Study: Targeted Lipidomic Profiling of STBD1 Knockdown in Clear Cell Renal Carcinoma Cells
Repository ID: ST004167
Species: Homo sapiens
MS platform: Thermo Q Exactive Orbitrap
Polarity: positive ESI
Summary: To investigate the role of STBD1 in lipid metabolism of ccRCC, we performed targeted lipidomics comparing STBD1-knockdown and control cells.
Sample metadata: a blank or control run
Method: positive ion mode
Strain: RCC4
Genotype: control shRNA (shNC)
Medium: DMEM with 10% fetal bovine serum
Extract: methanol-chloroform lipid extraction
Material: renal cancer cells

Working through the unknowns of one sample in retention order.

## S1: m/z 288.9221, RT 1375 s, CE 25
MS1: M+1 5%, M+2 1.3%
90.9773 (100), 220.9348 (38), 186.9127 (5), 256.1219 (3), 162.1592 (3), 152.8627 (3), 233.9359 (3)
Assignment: Likely inorganic or metal-containing ion.

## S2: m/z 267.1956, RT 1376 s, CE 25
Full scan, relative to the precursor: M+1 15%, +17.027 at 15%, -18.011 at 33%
249.1857 (100, C16H25O2+ loss of H2O), 164.9308 (94), 267.1956 (90, C16H27O3+ (precursor)), 97.1019 (75, C7H13+ loss of C9H14O3), 95.0864 (70, C7H11+ loss of C9H16O3), 81.0707 (66, C6H9+ loss of C10H18O3), 166.1570 (52), 146.1052 (46), 90.0415 (42)
Assignment: Best ion formula, uncertain: C16H27O3+.

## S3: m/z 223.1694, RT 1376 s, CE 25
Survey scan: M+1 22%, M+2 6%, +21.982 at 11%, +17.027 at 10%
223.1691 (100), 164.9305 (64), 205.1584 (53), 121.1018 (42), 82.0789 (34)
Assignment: Best ion formula, uncertain: C14H23O2+.

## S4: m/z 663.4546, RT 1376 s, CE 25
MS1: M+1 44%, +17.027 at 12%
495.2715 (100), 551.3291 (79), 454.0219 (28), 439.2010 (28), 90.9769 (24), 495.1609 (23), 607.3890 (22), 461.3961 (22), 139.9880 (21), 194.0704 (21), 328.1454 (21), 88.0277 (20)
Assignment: The ion is C42H64O4P+. A better scan would help confirm this.

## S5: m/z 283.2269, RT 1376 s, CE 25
89.0602 (100), 265.2158 (70), 133.0862 (60), 95.0863 (45, C7H11+ loss of C10H20O3), 247.1698 (39), 147.1172 (37, C11H15+ loss of C6H16O3), 131.0863 (35, C10H11+ loss of C7H20O3), 254.8728 (33), 163.9941 (30), 231.2449 (28)
Assignment: Best ion formula, uncertain: C17H31O3+. The spectrum may be mixed.

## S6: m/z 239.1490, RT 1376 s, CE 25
89.0602 (100, C4H9O2+ loss of C6H14O4), 102.1283 (71), 133.0862 (47, C6H13O3+ loss of C4H10O3), 95.0858 (23, C7H11+ loss of C3H12O6), 184.9610 (14)
Assignment: [M+H]+ of C10H22O6; best candidate, uncertain: pentaethylene glycol, OCCOCCOCCOCCOCCO. Class: Organooxygen compounds. The spectrum may be mixed.
Chance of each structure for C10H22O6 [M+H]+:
pentaethylene glycol, OCCOCCOCCOCCOCCO (67%)
none of these (33%)

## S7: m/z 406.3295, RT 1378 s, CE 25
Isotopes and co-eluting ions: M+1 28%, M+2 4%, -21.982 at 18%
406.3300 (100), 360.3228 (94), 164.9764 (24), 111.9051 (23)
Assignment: Best ion formula, uncertain: C23H45NNaO3+. Another ion of the same compound would help confirm this.

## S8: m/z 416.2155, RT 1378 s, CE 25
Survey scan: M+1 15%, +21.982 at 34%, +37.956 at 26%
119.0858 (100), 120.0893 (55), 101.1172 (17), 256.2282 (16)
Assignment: Best ion formula, uncertain: C24H31O6+. The selected precursor is its M+1 isotope peak.

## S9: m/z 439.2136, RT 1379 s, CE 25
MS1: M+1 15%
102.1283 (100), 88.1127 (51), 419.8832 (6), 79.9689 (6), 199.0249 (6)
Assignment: By mass alone: 102.1283 C6H16N+, 88.1127 C5H14N+. Formula: undetermined. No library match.

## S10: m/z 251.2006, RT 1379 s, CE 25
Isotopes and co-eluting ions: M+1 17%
251.2011 (100, C16H27O2+ (precursor)), 241.9877 (77), 223.9774 (32), 215.1798 (28, C16H23+ loss of 2 H2O), 233.1893 (27), 133.1015 (25, C10H13+ loss of C6H14O2), 121.1017 (21, C9H13+ loss of C7H14O2), 95.0862 (20, C7H11+ loss of C9H16O2), 97.0653 (19, C6H9O+ loss of C10H18O), 93.0707 (19, C7H9+ loss of C9H18O2), 135.1171 (18, C10H15+ loss of C6H12O2), 109.1015 (17, C8H13+ loss of C8H14O2), 113.0964 (16, C7H13O+ loss of C9H14O), 147.1175 (15, C11H15+ loss of C5H12O2), 135.0808 (15, C9H11O+ loss of C7H16O), 119.0856 (15, C9H11+ loss of C7H16O2), 81.0708 (14, C6H9+ loss of C10H18O2), 85.0655 (11, C5H9O+ loss of C11H18O), 149.0966 (11, C10H13O+ loss of C6H14O), 127.1127 (11, C8H15O+ loss of C8H12O), 206.2292 (11), 105.0703 (10, C8H9+ loss of C8H18O2), 161.1331 (10, C12H17+ loss of C4H10O2), 159.1166 (8), 99.0811 (8, C6H11O+ loss of C10H16O)
Assignment: The ion is C16H27O2+.

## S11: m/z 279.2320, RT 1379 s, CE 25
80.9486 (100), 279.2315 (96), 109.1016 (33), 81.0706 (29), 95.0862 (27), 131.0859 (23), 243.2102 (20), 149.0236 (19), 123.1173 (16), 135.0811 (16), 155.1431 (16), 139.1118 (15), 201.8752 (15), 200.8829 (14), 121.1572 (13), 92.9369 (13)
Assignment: By mass alone: 135.0811 C9H11O+, 123.1173 C9H15+, 109.1016 C8H13+, 95.0862 C7H11+, 81.0706 C6H9+. Formula: undetermined. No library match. The spectrum may be mixed.

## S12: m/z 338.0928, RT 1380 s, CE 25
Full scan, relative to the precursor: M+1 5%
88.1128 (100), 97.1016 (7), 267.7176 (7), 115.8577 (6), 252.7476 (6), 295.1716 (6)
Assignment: By mass alone: 97.1016 C7H13+, 88.1128 C5H14N+. Formula: undetermined. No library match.

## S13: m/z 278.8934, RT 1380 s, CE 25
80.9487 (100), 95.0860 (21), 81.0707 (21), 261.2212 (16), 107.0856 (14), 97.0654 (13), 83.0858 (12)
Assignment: Likely inorganic or metal-containing ion. A better scan would help confirm this. The spectrum may be mixed.

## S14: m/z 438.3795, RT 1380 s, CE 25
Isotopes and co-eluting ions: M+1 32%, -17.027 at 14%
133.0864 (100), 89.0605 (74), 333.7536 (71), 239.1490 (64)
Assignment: Best ion formula, uncertain: C23H52NO6+. Class: Organooxygen compounds.
Chance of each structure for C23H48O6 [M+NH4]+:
2-[2-[2-[2-(2-tridecoxyethoxy)ethoxy]ethoxy]ethoxy]ethanol, CCCCCCCCCCCCCOCCOCCOCCOCCOCCO (22%)
none of these (78%)

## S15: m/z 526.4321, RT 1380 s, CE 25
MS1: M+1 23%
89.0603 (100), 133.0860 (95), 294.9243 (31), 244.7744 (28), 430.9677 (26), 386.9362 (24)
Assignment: Best ion formula, uncertain: C27H60NO8+.

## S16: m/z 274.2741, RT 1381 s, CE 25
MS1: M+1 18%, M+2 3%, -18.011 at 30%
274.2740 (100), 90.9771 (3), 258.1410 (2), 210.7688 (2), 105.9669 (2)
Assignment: Best ion formula, uncertain: C16H36NO2+.
